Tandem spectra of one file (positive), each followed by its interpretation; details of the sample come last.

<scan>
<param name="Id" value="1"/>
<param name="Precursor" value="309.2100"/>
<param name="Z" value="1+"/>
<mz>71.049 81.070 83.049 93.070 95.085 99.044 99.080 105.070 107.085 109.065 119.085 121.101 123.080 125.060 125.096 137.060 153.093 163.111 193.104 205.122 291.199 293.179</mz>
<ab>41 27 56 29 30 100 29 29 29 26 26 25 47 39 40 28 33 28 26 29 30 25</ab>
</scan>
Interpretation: Neutral losses: H2O to 291.199. Small ions: 121.101 C9H13+, 119.085 C9H11+, 107.085 C8H11+, 105.070 C8H9+, 95.085 C7H11+, 93.070 C7H9+, 81.070 C6H9+. RT 210 s.

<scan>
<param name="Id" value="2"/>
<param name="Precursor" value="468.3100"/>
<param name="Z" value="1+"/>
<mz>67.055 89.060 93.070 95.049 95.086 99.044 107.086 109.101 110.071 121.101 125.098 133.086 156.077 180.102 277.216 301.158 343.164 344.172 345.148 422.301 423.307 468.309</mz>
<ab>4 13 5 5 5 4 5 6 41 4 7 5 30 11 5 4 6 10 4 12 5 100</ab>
<label>"C5H7+" "" "C7H9+" "C6H7O+" "C7H11+" "C5H7O2+" "C8H11+" "C8H13+" "C5H8N3+" "C9H13+" "" "" "C6H10N3O2+" "C10H14NO2+" "C18H29O2+" "" "" "" "" "C23H40N3O4+ (CH2O2 lost)" "" "C24H42N3O6+ (precursor)"</label>
</scan>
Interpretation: Ion formula probably C24H42N3O6+. A better scan would help confirm this. Confidence 0.67. RT 187 s.

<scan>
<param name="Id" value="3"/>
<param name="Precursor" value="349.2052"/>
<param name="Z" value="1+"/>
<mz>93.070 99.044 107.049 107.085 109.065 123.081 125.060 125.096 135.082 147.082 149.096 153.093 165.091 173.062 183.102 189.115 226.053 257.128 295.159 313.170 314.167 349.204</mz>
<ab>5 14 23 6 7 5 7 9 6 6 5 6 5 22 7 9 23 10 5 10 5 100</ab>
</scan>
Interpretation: Neutral losses: H2O + NH3 to 314.167. Small ions: 107.085 C8H11+, 93.070 C7H9+. RT 190 s.

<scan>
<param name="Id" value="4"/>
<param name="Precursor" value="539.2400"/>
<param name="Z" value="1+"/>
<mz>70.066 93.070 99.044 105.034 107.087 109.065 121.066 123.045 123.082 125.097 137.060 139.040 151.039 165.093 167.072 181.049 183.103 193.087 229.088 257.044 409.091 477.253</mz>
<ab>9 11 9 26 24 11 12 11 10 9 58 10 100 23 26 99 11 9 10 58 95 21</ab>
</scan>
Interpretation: Small ions: 121.066 C8H9O+, 107.087 C8H11+, 93.070 C7H9+, 70.066 C4H8N+. RT 182 s.

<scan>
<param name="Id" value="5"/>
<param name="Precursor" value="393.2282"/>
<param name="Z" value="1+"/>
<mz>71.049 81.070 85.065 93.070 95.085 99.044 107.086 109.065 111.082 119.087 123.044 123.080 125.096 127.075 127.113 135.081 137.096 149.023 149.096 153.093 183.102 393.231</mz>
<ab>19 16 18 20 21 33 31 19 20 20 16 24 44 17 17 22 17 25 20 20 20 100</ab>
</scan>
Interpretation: Ranked ion formulas (unconfirmed): C22H33O6+, score 0.23. Small ions: 111.082 C7H11O+, 107.086 C8H11+, 95.085 C7H11+, 93.070 C7H9+, 81.070 C6H9+. RT 210 s.

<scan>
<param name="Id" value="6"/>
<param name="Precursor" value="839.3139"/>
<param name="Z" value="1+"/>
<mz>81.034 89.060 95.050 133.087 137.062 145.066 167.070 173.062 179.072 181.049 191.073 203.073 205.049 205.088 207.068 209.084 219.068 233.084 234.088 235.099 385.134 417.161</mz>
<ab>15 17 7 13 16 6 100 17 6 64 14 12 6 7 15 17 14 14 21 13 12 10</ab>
<label>"C5H5O+" "C4H9O2+" "C6H7O+" "C6H13O3+" "" "C10H9O+" "C9H11O3+" "" "" "C9H9O4+" "" "" "C11H9O4+" "" "" "" "" "" "" "" "C14H25O12+" ""</label>
</scan>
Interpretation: Likely formula C43H50O17 ([M+H]+, ion C43H51O17+). Confidence 0.89. RT 199 s.
Structure candidates for C43H50O17 [M+H]+, most likely first: COc1cc(C(O)C(CO)Oc2c(OC)cc(C3OCC4C(c5cc(OC)c(OC(CO)C(=O)c6cc(OC)c(O)c(OC)c6)c(OC)c5)OCC34)cc2OC)ccc1O (in silico) (0.07) | COc1cc(C(=O)C(CO)Oc2c(OC)cc(C(O)C(CO)Oc3c(OC)cc(C4OCC5C(c6cc(OC)c(O)c(OC)c6)OCC45)cc3OC)cc2OC)ccc1O (in silico) (0.03) | other (0.90)

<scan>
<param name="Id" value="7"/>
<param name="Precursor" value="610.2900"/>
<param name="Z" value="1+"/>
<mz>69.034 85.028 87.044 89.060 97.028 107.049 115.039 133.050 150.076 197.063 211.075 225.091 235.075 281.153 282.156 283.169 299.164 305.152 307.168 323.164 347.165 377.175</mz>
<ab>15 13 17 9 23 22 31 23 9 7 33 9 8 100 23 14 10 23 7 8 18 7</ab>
<label>"C4H5O+" "C4H5O2+" "C4H7O2+" "C4H9O2+" "C5H5O2+" "C7H7O+" "C5H7O3+" "C5H9O4+" "C5H12NO4+" "" "C14H11O2+" "C15H13O2+" "C16H11O2+" "C19H21O2+" "" "C19H23O2+" "C19H23O3+" "C21H21O2+" "C21H23O2+" "C21H23O3+" "" ""</label>
</scan>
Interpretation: [M+NH4]+ of C30H40O12; a weak lead is Aceroside III, OCC1(O)COC(OCC2OC(OC3CCCCc4ccc(O)c(c4)Oc4ccc(cc4)CC3)C(O)C(O)C2O)C1O or something close to it. Confidence 0.52. RT 194 s.
Structure candidates for C30H40O12 [M+NH4]+, most likely first: Aceroside III, OCC1(O)COC(OCC2OC(OC3CCCCc4ccc(O)c(c4)Oc4ccc(cc4)CC3)C(O)C(O)C2O)C1O (0.34) | OCC1(O)COC(OCC2OC(OC3CCCCc4ccc(O)c(c4)Oc4cccc(c4)CC3)C(O)C(O)C2O)C1O (0.13) | other (0.53)

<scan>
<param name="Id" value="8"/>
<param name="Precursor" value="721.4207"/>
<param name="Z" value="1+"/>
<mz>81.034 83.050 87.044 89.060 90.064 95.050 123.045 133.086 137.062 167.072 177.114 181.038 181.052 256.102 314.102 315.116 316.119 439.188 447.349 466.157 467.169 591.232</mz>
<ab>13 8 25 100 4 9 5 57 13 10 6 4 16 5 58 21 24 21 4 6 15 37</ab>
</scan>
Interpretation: Small ions: 89.060 C4H9O2+, 87.044 C4H7O2+, 81.034 C5H5O+. Often a marker: 89.060 (polyethylene glycol unit); isomers are possible. RT 189 s.

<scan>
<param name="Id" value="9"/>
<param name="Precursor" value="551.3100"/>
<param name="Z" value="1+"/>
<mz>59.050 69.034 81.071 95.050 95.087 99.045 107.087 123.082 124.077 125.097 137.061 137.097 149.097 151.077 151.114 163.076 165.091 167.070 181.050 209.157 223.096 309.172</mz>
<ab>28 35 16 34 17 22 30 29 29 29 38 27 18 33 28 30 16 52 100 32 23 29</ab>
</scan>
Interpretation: Small ions: 137.097 C9H13O+, 107.087 C8H11+, 95.087 C7H11+, 95.050 C6H7O+, 81.071 C6H9+, 69.034 C4H5O+, 59.050 C3H7O+. RT 203 s.

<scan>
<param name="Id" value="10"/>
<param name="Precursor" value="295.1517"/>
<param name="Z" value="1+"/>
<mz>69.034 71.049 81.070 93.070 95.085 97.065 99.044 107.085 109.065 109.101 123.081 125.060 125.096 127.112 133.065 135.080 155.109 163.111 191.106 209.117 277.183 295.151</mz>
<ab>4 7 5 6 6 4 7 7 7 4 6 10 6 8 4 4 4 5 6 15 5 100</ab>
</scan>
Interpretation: Likely inorganic or metal-containing ion. A better scan would help confirm this. Confidence 0.77. RT 183 s.

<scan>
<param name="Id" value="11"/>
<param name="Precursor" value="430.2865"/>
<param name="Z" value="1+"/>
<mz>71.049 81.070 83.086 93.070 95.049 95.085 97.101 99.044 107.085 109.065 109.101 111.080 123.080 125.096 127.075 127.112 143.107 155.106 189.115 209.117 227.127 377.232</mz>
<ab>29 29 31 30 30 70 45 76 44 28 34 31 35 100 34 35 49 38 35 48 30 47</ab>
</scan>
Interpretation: Small ions: 109.101 C8H13+, 107.085 C8H11+, 97.101 C7H13+, 95.085 C7H11+, 93.070 C7H9+, 83.086 C6H11+, 81.070 C6H9+. RT 205 s.

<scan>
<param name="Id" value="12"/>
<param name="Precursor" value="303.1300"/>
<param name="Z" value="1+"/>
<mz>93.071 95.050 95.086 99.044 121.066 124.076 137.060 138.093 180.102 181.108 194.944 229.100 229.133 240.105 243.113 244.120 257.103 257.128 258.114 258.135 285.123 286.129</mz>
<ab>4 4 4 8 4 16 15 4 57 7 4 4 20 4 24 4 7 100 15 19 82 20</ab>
<label>"C7H9+" "" "C7H11+" "C5H7O2+" "C8H9O+" "C7H10NO+" "C8H9O2+" "" "C10H14NO2+" "" "" "" "C14H17N2O+ (C2H2O3 lost)" "" "C14H15N2O2+ (C2H4O2 lost)" "" "" "C15H17N2O2+ (CH2O2 lost)" "C15H16NO3+ (CH3NO lost)" "" "C16H17N2O3+ (H2O lost)" ""</label>
</scan>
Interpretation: Likely formula C16H18N2O4 ([M+H]+, ion C16H19N2O4+). Confidence 0.77. RT 177 s.

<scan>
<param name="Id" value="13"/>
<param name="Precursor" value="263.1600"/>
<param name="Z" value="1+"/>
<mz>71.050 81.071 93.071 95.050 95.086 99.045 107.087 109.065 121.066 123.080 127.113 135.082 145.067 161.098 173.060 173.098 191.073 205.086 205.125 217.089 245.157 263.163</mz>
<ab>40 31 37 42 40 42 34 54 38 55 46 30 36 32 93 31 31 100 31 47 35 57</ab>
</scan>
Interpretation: Small ions: 107.087 C8H11+, 99.045 C5H7O2+, 95.086 C7H11+, 93.071 C7H9+, 81.071 C6H9+. RT 203 s.

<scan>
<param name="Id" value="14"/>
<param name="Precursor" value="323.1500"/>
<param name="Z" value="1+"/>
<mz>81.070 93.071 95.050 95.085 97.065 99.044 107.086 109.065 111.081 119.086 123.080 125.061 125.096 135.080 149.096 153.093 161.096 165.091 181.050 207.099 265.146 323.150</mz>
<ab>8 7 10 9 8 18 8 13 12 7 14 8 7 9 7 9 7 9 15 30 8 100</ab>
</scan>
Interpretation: Ranked ion formulas (unconfirmed): C18H19N4O2+, score 0.21. Neutral losses: C6H10O5 to 161.096. Small ions: 119.086 C9H11+, 107.086 C8H11+, 95.085 C7H11+, 95.050 C6H7O+, 93.071 C7H9+, 81.070 C6H9+. RT 176 s.

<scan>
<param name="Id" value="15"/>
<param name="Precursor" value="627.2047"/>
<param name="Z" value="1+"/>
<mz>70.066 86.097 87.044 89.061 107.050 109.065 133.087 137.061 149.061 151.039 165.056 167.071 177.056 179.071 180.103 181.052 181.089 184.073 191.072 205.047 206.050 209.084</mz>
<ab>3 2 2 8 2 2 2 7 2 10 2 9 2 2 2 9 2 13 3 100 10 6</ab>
<label>"" "" "" "C4H9O2+" "" "" "" "" "" "C8H7O3+" "" "C9H11O3+" "" "" "" "" "" "" "" "C9H10NaO4+" "" ""</label>
</scan>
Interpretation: Likely formula C30H36O13 ([M+Na]+, ion C30H36NaO13+). This ion alone may not settle the call. Confidence 0.80. RT 185 s.

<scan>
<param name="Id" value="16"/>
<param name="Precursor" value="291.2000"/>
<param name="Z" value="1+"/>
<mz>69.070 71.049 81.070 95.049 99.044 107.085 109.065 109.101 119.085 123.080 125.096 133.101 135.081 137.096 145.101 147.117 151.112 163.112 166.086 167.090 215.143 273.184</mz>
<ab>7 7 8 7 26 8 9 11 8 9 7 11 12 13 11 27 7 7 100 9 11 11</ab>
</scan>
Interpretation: Small ions: 81.070 C6H9+, 69.070 C5H9+. RT 191 s.

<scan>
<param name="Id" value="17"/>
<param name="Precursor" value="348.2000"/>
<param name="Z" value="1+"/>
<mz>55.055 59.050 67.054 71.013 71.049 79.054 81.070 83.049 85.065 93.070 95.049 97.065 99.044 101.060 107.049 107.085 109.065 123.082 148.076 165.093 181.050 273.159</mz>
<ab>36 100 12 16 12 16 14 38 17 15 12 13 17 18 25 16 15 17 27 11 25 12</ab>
<label>"C4H7+" "C3H7O+" "C5H7+" "C3H3O2+" "C4H7O+" "C6H7+" "C6H9+" "C5H7O+" "C5H9O+" "C7H9+" "C6H7O+" "C6H9O+" "C5H7O2+" "C5H9O2+" "C7H7O+" "C8H11+" "C7H9O+" "" "" "" "C9H9O4+" ""</label>
</scan>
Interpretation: Ion formula probably C16H30NO7+. Confidence 0.59. RT 198 s.

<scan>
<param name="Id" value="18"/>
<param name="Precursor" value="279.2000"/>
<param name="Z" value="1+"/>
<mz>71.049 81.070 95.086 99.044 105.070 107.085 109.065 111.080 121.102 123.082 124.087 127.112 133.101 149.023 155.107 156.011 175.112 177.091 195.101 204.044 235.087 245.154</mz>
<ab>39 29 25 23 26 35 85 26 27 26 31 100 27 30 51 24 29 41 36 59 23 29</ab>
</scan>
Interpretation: No annotation. RT 198 s.

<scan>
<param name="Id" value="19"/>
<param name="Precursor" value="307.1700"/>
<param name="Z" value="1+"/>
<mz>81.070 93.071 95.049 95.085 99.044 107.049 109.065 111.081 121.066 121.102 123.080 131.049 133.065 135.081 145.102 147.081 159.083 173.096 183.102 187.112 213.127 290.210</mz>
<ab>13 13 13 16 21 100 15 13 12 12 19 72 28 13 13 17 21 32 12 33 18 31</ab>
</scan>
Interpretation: Ranked ion formulas (unconfirmed): C21H23O2+, score 0.33. Small ions: 145.102 C11H13+, 121.102 C9H13+, 95.085 C7H11+, 93.071 C7H9+, 81.070 C6H9+. RT 192 s.

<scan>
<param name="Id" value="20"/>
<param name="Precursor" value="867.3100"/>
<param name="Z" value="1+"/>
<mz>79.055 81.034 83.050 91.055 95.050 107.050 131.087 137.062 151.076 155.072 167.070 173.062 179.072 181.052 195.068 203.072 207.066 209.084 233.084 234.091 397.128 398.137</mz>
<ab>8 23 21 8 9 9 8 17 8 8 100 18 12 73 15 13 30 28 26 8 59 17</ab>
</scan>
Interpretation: Small ions: 91.055 C7H7+, 83.050 C5H7O+, 81.034 C5H5O+, 79.055 C6H7+. RT 208 s.

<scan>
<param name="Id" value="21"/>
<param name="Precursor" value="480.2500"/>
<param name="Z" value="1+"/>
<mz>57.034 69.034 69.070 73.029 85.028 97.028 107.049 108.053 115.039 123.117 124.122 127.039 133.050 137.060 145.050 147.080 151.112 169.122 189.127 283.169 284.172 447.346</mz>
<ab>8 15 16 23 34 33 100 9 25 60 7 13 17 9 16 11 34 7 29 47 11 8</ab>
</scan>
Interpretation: Small ions: 123.117 C9H15+, 115.039 C5H7O3+, 85.028 C4H5O2+, 73.029 C3H5O2+, 69.070 C5H9+, 57.034 C3H5O+. RT 191 s.

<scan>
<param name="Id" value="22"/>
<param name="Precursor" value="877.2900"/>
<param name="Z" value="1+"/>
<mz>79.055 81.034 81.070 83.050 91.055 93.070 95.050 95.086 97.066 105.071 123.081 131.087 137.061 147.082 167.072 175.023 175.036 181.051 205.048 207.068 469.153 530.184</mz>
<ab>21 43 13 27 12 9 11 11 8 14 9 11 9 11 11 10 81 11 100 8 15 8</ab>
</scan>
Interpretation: Small ions: 131.087 C10H11+, 105.071 C8H9+, 95.086 C7H11+, 93.070 C7H9+, 91.055 C7H7+, 83.050 C5H7O+, 81.070 C6H9+, 79.055 C6H7+. RT 205 s.

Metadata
Species: Homo sapiens
Acquired on: Q Exactive
Preparation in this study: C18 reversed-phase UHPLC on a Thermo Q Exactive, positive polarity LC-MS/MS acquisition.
Material: feces
Method: C18 RP-UHPLC, positive mode, Q Exactive
Project: ONR HumanStudy
Tags: Sleep
